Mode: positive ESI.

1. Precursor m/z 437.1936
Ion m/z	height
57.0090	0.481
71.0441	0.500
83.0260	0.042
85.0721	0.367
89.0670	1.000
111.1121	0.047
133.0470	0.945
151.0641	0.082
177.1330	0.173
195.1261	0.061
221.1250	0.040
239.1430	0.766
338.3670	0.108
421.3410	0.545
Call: Tentative composition C24H30NaO6+. A better scan would help confirm this. Some main peaks are unassigned, so the spectrum may be mixed. Retention 951 s.

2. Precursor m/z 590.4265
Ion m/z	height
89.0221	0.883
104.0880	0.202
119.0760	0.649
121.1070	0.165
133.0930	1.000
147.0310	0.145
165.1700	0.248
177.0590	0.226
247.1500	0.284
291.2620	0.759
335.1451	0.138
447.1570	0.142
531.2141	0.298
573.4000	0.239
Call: Tentative composition C31H60NO9+. A better scan would help confirm this. Retention 950 s.

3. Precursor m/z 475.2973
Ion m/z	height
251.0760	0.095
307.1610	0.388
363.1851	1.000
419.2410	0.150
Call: Ion formula C28H44O4P+; adduct and structure open. A better scan would help confirm this. Some main peaks are unassigned, so the spectrum may be mixed. Retention 950 s.

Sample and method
Species: Homo sapiens
Acquired on: Orbitrap Eclipse
Study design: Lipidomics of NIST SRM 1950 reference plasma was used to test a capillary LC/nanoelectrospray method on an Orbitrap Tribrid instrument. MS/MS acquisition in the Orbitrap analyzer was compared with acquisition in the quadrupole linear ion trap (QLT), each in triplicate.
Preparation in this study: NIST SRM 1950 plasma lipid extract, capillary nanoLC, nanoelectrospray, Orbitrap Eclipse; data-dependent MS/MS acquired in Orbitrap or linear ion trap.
Material: plasma (NIST SRM 1950 reference material)
Method: MS/MS in quadrupole linear ion trap
Data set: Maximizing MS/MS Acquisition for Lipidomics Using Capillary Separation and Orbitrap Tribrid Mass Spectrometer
